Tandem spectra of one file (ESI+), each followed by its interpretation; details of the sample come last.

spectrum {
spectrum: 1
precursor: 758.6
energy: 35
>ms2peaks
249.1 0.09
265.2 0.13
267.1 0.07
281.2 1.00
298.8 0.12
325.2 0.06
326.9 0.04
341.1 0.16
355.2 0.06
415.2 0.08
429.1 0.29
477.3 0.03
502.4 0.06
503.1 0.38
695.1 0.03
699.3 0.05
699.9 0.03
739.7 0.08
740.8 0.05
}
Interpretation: Tentative composition C42H81NO8P+. The call may need more than this one scan. Elutes at 55.9 min.

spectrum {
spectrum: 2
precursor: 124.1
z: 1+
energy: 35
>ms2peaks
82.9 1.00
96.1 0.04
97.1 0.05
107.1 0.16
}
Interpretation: Tentative composition C6H10N3+. The call may need more than this one scan. Elutes at 52.4 min.

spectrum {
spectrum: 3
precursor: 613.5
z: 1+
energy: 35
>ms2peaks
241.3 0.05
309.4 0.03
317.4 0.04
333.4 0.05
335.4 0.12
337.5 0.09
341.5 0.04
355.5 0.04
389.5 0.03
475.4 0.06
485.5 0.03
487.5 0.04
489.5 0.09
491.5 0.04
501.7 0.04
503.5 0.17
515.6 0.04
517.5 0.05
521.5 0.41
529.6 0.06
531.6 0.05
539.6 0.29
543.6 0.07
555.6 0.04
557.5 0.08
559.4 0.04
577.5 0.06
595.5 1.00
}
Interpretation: Tentative composition C39H65O5+. The call may need more than this one scan. Elutes at 45.0 min.

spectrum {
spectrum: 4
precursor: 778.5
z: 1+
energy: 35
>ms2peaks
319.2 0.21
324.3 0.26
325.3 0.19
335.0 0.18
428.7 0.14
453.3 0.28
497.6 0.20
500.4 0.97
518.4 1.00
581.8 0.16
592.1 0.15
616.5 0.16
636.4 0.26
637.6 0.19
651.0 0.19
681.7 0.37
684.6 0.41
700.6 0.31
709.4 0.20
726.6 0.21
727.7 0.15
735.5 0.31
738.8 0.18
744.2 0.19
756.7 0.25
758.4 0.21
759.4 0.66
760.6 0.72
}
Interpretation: Tentative composition C44H77NO8P+. The call may need more than this one scan. Elutes at 40.1 min.

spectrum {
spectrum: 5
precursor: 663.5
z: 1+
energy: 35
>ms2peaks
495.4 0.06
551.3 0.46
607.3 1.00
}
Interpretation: Tentative composition C42H64O4P+. The call may need more than this one scan. Elutes at 50.0 min.

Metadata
Listed for the study as a whole: Medicago truncatula, blank sample
Acquired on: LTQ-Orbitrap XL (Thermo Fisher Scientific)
This injection: organism: Medicago truncatula; treatment: 18O-labeled; tissue: shoot
Data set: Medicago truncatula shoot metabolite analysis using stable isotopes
